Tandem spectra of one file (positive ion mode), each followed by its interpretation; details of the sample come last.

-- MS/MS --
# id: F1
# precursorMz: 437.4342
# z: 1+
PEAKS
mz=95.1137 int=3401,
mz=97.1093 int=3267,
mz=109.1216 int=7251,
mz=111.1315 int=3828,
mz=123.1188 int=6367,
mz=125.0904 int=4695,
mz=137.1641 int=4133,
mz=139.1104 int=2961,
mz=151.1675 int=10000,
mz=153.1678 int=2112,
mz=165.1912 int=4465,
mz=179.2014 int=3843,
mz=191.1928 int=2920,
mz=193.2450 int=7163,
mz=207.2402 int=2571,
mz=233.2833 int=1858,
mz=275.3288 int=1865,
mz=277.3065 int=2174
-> The ion is C29H57O2+. A better scan would help confirm this. Some main peaks are unassigned, so the spectrum may be mixed. It comes off at 40.3 min.

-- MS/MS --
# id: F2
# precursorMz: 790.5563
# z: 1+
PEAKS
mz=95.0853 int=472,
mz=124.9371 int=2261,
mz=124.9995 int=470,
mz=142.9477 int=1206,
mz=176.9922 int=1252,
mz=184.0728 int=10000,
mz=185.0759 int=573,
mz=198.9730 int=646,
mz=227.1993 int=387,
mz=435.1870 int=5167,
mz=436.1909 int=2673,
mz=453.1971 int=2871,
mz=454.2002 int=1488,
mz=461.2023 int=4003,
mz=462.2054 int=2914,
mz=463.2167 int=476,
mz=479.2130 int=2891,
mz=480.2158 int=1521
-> Ion C42H81NO10P+, likely [M+H]+ of C42H80NO10P; structure open. It comes off at 40.4 min.

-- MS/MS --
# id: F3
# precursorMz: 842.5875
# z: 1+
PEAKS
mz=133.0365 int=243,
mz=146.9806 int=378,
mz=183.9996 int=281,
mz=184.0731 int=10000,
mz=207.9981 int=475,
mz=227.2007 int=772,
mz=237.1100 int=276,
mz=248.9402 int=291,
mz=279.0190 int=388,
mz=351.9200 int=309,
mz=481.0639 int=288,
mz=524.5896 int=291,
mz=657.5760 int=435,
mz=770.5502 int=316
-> Tentative composition C46H85NO10P+. It comes off at 40.4 min.
Annotated peaks: 227.2007: C14H27O2+; 184.0731: C5H15NO4P+

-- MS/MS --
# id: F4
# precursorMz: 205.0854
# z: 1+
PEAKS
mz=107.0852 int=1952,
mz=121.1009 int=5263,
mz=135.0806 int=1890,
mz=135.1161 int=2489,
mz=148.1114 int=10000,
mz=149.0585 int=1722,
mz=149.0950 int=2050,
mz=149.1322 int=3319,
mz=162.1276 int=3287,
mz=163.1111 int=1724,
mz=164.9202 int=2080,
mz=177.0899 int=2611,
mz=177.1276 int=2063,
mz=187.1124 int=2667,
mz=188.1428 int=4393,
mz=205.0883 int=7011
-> Tentative composition C12H13O3+. This spectrum alone may not be enough to confirm it. It comes off at 40.5 min.

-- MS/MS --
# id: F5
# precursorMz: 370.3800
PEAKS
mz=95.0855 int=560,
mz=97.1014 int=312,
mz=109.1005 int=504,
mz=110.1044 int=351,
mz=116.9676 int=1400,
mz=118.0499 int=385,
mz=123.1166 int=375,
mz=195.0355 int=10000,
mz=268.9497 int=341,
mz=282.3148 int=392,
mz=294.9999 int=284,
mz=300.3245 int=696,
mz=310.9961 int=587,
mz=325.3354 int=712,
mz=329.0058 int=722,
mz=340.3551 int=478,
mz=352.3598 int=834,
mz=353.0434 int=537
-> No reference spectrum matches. Formula: undetermined. Small ions: 109.1005 C8H13+, 95.0855 C7H11+. It comes off at 40.5 min.

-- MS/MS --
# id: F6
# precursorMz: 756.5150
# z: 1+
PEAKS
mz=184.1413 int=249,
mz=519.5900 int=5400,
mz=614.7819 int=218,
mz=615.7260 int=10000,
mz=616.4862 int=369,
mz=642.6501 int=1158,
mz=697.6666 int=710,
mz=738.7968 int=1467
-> The ion is C41H75NO9P+. A better scan would help confirm this. Some main peaks are unassigned, so the spectrum may be mixed. It comes off at 40.6 min.

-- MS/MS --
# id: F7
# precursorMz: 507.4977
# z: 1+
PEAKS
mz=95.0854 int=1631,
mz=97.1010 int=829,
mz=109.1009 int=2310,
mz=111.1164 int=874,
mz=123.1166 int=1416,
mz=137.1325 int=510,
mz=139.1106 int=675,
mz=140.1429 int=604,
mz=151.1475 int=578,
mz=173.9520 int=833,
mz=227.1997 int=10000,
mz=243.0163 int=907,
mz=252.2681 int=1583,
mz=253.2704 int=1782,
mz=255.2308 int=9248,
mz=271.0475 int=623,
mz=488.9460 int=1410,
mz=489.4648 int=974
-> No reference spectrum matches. Tentative formulas, best first: C31H63N4O+ (76% of fragment height). Small ions: 151.1475 C11H19+, 140.1429 C9H18N+, 137.1325 C10H17+, 123.1166 C9H15+, 111.1164 C8H15+, 109.1009 C8H13+, 97.1010 C7H13+, 95.0854 C7H11+. It comes off at 40.8 min.

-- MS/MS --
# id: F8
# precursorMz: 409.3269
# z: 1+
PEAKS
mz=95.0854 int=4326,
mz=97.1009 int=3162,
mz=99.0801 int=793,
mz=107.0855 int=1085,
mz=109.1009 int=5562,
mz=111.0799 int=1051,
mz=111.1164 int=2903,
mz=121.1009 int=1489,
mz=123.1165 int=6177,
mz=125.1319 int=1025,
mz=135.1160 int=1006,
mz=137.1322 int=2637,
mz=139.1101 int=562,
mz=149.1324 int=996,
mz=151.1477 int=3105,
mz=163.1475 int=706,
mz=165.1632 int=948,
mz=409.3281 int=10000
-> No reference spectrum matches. Formula: undetermined. Small ions: 165.1632 C12H21+, 163.1475 C12H19+, 151.1477 C11H19+, 149.1324 C11H17+, 137.1322 C10H17+, 135.1160 C10H15+, 125.1319 C9H17+, 123.1165 C9H15+, 121.1009 C9H13+, 111.1164 C8H15+, 109.1009 C8H13+, 107.0855 C8H11+, 97.1009 C7H13+, 95.0854 C7H11+. It comes off at 40.8 min.

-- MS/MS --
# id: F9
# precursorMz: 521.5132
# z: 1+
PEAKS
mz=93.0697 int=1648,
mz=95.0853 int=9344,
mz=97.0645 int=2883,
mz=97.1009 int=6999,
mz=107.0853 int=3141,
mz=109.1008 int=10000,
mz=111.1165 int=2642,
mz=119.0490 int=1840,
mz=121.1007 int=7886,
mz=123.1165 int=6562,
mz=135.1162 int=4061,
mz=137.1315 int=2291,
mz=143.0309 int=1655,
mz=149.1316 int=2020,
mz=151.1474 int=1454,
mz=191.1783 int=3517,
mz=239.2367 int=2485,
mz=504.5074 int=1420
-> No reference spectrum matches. Tentative formulas, best first: C32H65N4O+ (93% of fragment height). Small ions: 151.1474 C11H19+, 149.1316 C11H17+, 137.1315 C10H17+, 135.1162 C10H15+, 123.1165 C9H15+, 121.1007 C9H13+, 111.1165 C8H15+, 109.1008 C8H13+, 107.0853 C8H11+, 97.1009 C7H13+, 95.0853 C7H11+, 93.0697 C7H9+. It comes off at 40.8 min.

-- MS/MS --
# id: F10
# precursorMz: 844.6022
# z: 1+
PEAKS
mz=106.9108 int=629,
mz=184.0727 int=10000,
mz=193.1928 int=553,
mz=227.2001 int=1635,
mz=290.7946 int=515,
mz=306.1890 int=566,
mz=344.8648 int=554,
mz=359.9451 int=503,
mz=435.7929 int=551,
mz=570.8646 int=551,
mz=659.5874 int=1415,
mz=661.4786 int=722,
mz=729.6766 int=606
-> Ion C46H87NO10P+, likely [M+H]+ of C46H86NO10P; structure open. It comes off at 41.0 min.
Annotated peaks: 661.4786: C36H70O8P+ (C10H17NO2 lost); 306.1890: C14H28NO6+; 227.2001: C14H27O2+; 184.0727: C5H15NO4P+

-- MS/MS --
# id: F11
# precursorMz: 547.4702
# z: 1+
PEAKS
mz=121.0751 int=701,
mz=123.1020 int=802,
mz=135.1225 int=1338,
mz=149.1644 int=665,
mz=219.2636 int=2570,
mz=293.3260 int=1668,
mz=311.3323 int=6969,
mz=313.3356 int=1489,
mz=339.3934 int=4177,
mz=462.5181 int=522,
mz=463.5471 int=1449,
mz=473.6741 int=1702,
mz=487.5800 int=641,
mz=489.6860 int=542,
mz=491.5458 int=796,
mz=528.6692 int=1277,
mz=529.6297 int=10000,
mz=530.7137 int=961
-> The ion is C35H63O4+. A better scan would help confirm this. It comes off at 41.1 min.

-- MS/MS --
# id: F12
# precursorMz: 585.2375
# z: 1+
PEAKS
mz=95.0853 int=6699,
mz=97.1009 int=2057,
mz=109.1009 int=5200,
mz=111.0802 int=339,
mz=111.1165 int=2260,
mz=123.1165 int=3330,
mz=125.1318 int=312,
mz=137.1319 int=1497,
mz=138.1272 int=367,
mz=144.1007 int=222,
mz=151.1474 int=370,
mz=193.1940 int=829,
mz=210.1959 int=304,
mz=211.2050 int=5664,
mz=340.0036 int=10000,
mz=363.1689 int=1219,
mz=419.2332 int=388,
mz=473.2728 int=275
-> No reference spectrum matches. Formula: undetermined. Small ions: 137.1319 C10H17+, 123.1165 C9H15+, 111.1165 C8H15+, 109.1009 C8H13+, 97.1009 C7H13+, 95.0853 C7H11+. It comes off at 41.2 min.

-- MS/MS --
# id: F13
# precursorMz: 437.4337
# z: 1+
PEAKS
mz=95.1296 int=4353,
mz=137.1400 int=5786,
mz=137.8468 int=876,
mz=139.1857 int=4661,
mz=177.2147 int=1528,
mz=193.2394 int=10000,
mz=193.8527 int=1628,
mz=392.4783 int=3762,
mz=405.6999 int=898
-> The ion is C29H57O2+. A better scan would help confirm this. Some main peaks are unassigned, so the spectrum may be mixed. It comes off at 41.3 min.

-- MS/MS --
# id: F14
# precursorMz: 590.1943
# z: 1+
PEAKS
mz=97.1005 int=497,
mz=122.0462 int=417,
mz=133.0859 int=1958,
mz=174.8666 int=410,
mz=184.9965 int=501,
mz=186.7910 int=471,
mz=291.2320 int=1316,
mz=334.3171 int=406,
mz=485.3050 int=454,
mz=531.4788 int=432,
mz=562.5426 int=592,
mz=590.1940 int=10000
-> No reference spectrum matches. Formula: undetermined. Small ions: 133.0859 C6H13O3+, 97.1005 C7H13+. It comes off at 41.4 min.

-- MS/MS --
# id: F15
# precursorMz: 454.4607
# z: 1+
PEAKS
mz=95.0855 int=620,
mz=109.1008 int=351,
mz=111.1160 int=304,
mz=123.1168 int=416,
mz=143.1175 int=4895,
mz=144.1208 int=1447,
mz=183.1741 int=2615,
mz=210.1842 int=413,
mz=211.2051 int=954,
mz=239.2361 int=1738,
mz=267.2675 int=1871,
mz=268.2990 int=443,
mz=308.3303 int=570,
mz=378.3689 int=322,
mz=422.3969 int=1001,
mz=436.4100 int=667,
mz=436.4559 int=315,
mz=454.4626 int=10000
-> Tentative composition C29H60NO2+. This ion alone may not settle the call. It comes off at 41.4 min.
Annotated peaks: 454.4626: precursor; 308.3303: C21H42N+ (C8H18O2 lost); 268.2990: C18H38N+ (C11H22O2 lost); 267.2675: C18H35O+ (C11H25NO lost); 239.2361: C16H31O+; 211.2051: C14H27O+; 210.1842: C13H24NO+; 183.1741: C12H23O+; 123.1168: C9H15+; 111.1160: C8H15+; 109.1008: C8H13+; 95.0855: C7H11+

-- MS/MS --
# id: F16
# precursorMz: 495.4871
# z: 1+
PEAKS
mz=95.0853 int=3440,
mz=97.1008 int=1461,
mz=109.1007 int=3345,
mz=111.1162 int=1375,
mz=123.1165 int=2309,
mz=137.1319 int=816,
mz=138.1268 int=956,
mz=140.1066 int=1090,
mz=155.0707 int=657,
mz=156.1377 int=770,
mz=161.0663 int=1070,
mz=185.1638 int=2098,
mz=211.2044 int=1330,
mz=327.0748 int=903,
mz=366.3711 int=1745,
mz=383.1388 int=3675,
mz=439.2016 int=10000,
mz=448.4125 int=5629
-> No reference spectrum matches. Formula: undetermined. Small ions: 155.0707 C8H11O3+, 138.1268 C9H16N+, 137.1319 C10H17+, 123.1165 C9H15+, 111.1162 C8H15+, 109.1007 C8H13+, 97.1008 C7H13+, 95.0853 C7H11+. It comes off at 41.5 min.

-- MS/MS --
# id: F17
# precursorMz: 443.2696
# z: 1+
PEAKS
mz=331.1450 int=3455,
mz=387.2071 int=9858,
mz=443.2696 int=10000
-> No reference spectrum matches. Tentative formulas, best first: C27H40O3P+ (95% of fragment height). Neutral losses: C4H8 to 387.2071. It comes off at 41.6 min.

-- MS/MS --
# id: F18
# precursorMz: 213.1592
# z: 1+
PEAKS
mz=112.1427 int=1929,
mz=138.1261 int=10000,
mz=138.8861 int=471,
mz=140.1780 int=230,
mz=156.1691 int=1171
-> The ion is C11H21N2O2+. A better scan would help confirm this. Some main peaks are unassigned, so the spectrum may be mixed. It comes off at 41.6 min.

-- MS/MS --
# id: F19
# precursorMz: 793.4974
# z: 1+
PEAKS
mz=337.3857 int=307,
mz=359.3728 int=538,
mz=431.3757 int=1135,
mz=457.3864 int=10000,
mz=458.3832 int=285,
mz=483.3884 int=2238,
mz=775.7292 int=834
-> Tentative composition C42H75NaO10P+. This ion alone may not settle the call. It comes off at 41.7 min.
Annotated peaks: 457.3864: C27H53O5+

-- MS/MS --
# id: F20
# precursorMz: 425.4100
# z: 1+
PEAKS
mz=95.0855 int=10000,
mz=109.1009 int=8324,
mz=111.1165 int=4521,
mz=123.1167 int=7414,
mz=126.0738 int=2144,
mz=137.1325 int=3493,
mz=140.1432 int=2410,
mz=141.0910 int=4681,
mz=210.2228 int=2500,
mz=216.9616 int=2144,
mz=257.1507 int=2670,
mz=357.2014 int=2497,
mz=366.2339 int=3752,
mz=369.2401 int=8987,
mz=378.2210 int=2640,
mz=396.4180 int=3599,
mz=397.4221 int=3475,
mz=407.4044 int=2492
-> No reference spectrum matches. Formula: undetermined. Small ions: 141.0910 C8H13O2+, 140.1432 C9H18N+, 137.1325 C10H17+, 123.1167 C9H15+, 111.1165 C8H15+, 109.1009 C8H13+, 95.0855 C7H11+. It comes off at 41.7 min.

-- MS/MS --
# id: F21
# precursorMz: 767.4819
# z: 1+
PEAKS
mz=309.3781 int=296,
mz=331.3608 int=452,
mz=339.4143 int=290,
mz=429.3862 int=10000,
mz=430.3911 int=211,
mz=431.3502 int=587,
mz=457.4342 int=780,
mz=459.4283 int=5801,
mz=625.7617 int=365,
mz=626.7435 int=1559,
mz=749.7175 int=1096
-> Ion C40H73NaO10P+, likely [M+Na]+ of C40H73O10P; structure open. A better scan would help confirm this. It comes off at 41.9 min.
Annotated peaks: 457.4342: C30H58NaO+

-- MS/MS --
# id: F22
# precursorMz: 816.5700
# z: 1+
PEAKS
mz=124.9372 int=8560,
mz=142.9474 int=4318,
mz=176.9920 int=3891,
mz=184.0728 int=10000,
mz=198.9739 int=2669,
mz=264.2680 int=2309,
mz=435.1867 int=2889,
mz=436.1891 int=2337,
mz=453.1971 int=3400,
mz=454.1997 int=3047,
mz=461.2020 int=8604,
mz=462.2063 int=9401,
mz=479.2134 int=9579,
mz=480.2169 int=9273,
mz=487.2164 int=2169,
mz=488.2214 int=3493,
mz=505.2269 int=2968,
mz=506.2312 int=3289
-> Tentative composition C44H83NO10P+. A better scan would help confirm this. It comes off at 41.9 min.

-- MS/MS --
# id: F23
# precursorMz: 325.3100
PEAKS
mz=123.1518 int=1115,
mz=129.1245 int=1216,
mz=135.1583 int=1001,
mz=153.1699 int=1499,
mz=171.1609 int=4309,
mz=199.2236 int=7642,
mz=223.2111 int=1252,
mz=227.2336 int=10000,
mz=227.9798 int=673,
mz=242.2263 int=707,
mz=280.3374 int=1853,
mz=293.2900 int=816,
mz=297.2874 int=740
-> The ion is C21H41O2+. A better scan would help confirm this. Some main peaks are unassigned, so the spectrum may be mixed. It comes off at 41.9 min.

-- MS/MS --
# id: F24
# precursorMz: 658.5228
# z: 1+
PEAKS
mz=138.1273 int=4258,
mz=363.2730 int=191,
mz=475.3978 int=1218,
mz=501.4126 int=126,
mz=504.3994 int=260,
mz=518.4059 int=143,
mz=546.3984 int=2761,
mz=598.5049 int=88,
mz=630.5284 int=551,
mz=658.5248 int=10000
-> Likely inorganic or metal-containing ion. A better scan would help confirm this. It comes off at 42.1 min.

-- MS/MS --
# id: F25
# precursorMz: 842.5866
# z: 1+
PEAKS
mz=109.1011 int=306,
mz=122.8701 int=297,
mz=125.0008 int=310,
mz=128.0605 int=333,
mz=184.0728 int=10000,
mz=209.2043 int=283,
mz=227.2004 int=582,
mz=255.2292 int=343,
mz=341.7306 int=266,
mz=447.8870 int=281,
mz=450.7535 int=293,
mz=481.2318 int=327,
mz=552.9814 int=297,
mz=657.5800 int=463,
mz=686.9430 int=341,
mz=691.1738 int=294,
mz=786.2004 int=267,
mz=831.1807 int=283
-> Ion C46H85NO10P+, likely [M+H]+ of C46H84NO10P; structure open. It comes off at 42.2 min.
Annotated peaks: 657.5800: C43H77O4+ (C3H8NO6P lost); 227.2004: C14H27O2+; 184.0728: C5H15NO4P+

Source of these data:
Organism or sample type: Homo sapiens
MS platform: LTQ Orbitrap Velos
Time: 12 h
Treatment: icMERS-CoV infection
Material: primary human airway epithelial cells
Method: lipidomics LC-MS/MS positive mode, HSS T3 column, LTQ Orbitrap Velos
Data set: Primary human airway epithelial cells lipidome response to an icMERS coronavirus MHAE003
